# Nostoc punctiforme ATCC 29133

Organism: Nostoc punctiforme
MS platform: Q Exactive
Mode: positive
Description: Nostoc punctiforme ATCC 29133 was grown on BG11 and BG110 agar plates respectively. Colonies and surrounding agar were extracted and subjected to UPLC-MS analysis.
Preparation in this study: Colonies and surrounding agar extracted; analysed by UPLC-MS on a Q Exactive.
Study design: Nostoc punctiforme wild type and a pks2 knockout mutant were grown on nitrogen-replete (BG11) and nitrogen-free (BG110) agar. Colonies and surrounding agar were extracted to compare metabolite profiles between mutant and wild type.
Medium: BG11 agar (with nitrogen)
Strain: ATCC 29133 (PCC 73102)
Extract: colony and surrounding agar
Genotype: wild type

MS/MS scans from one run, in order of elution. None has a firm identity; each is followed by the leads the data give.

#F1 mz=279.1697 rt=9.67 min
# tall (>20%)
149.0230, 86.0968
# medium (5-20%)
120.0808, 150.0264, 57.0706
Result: Low-mass fragments fit 120.0808 C8H10N+, 86.0968 C5H12N+, 57.0706 C4H9+.

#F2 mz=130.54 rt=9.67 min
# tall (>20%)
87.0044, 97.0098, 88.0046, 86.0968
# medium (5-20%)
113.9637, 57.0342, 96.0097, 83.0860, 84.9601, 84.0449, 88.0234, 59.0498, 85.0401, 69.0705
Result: Unknown.

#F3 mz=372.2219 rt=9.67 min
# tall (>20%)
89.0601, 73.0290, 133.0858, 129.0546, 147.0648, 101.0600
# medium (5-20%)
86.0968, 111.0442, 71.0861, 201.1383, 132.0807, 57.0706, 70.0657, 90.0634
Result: Low-mass fragments fit 132.0807 C9H10N+, 129.0546 C6H9O3+, 111.0442 C6H7O2+, 101.0600 C5H9O2+, 89.0601 C4H9O2+, 86.0968 C5H12N+, 73.0290 C3H5O2+, 71.0861 C5H11+, 70.0657 C4H8N+, 57.0706 C4H9+.

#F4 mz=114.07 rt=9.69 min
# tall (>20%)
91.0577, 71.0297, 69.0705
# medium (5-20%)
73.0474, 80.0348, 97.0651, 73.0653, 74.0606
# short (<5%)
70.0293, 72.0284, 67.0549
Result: Low-mass fragments fit 73.0653 C4H9O+, 69.0705 C5H9+.

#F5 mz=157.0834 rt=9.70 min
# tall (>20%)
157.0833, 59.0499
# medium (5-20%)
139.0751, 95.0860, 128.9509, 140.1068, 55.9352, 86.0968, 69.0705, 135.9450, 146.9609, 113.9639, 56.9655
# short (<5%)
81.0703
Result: Low-mass fragments fit 59.0499 C3H7O+.

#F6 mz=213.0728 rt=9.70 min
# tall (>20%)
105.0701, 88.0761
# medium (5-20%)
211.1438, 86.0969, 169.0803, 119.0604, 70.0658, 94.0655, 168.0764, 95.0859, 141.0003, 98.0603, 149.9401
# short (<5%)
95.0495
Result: Low-mass fragments fit 119.0604 C7H7N2+.

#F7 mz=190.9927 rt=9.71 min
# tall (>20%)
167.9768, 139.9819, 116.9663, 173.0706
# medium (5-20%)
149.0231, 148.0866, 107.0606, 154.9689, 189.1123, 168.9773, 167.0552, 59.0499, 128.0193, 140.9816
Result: Reads as inorganic or metal-containing ion.

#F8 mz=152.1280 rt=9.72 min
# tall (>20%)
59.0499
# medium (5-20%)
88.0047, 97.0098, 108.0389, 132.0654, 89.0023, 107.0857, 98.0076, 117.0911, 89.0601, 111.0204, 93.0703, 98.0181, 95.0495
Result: No annotation.

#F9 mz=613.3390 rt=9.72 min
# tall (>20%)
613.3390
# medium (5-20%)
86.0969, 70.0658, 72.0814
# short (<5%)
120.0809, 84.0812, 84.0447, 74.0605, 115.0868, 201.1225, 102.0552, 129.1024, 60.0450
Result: Low-mass fragments fit 120.0809 C8H10N+, 115.0868 C5H11N2O+, 102.0552 C4H8NO2+, 86.0969 C5H12N+, 84.0812 C5H10N+, 84.0447 C4H6NO+, 74.0605 C3H8NO+, 72.0814 C4H10N+, 70.0658 C4H8N+.

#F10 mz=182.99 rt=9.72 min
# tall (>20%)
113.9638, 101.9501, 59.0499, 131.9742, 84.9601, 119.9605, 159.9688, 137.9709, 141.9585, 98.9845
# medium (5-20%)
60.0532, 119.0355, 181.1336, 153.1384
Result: Not annotated.

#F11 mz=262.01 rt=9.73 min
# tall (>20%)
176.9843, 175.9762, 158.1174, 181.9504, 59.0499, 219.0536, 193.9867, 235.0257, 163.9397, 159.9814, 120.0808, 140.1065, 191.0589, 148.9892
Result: Reads as inorganic or metal-containing ion.

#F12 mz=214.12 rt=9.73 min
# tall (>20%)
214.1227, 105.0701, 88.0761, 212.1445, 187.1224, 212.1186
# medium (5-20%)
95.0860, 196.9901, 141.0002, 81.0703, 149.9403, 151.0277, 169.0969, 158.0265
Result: Low-mass fragments fit 105.0701 C8H9+, 95.0860 C7H11+, 88.0761 C4H10NO+, 81.0703 C6H9+.

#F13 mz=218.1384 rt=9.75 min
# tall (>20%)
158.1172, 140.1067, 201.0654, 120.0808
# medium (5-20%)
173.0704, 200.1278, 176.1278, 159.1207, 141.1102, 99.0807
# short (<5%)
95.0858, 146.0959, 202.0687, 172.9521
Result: Low-mass fragments fit 99.0807 C6H11O+.

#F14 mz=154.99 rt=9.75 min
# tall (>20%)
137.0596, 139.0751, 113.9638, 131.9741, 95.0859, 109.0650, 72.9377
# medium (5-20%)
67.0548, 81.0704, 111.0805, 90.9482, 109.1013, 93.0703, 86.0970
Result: Reads as iron adduct ion (FeC4H7N2O+). A better scan would help confirm this.

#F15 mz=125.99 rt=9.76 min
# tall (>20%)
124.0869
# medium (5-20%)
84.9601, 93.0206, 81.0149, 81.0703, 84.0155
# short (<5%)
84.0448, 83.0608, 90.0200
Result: No annotation.

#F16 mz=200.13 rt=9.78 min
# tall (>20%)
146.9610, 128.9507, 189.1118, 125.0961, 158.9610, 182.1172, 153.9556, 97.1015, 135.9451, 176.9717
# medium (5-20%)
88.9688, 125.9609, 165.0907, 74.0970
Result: Low-mass fragments fit 125.0961 C8H13O+, 97.1015 C7H13+, 74.0970 C4H12N+.

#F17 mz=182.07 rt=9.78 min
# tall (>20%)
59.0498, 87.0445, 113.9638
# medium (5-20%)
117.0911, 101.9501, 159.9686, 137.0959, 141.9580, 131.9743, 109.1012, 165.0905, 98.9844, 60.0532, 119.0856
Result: Low-mass fragments fit 119.0856 C9H11+, 117.0911 C6H13O2+, 87.0445 C4H7O2+, 59.0498 C3H7O+.

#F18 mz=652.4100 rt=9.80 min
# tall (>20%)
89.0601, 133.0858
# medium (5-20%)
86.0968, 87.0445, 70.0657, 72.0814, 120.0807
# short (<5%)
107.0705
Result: Low-mass fragments fit 120.0807 C8H10N+, 89.0601 C4H9O2+, 87.0445 C4H7O2+, 86.0968 C5H12N+, 72.0814 C4H10N+, 70.0657 C4H8N+.

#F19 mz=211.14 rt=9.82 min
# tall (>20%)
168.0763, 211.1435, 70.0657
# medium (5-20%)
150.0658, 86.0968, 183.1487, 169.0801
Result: Unknown.

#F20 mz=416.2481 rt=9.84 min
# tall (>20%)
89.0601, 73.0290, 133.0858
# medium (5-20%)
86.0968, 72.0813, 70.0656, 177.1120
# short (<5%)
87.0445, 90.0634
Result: Low-mass fragments fit 89.0601 C4H9O2+, 86.0968 C5H12N+, 73.0290 C3H5O2+, 72.0813 C4H10N+, 70.0656 C4H8N+.

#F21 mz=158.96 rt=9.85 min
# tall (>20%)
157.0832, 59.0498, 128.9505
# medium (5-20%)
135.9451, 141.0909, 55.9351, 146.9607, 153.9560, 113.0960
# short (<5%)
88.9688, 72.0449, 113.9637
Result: No confident match or formula.

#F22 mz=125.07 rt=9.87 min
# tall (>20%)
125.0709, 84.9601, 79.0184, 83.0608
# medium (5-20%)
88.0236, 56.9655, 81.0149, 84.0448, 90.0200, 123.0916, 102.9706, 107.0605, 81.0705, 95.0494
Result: Low-mass fragments fit 107.0605 C6H7N2+, 95.0494 C6H7O+, 84.0448 C4H6NO+, 83.0608 C4H7N2+, 81.0705 C6H9+, 79.0184 C5H3O+.

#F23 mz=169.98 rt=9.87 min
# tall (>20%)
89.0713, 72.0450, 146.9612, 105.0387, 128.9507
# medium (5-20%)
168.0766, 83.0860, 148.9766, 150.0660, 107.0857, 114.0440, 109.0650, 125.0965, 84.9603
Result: No confident match or formula.

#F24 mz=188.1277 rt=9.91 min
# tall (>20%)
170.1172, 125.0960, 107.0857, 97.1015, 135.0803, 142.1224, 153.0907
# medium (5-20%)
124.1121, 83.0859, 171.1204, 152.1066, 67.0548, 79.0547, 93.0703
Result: Low-mass fragments fit 125.0960 C8H13O+, 124.1121 C8H14N+, 97.1015 C7H13+, 83.0859 C6H11+, 67.0548 C5H7+.

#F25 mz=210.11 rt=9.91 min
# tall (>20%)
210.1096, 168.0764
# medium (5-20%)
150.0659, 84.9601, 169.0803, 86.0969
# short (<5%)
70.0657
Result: Low-mass fragments fit 86.0969 C5H12N+, 70.0657 C4H8N+.

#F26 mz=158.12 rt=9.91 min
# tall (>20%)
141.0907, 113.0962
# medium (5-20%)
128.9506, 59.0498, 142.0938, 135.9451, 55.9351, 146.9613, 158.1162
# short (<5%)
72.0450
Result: Low-mass fragments fit 59.0498 C3H7O+.

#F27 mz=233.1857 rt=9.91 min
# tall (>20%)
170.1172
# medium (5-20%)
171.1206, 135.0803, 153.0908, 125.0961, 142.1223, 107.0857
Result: Low-mass fragments fit 125.0961 C8H13O+.

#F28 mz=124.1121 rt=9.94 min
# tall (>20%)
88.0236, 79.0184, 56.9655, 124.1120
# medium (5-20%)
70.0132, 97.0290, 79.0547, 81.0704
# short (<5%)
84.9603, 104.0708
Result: Low-mass fragments fit 81.0704 C6H9+, 79.0547 C6H7+.

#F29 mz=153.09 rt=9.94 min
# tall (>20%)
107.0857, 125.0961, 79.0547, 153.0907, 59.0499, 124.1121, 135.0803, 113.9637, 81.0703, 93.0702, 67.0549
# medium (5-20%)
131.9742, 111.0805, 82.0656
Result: Low-mass fragments fit 125.0961 C8H13O+, 111.0805 C7H11O+, 107.0857 C8H11+, 93.0702 C7H9+, 82.0656 C5H8N+, 81.0703 C6H9+, 79.0547 C6H7+, 67.0549 C5H7+, 59.0499 C3H7O+.
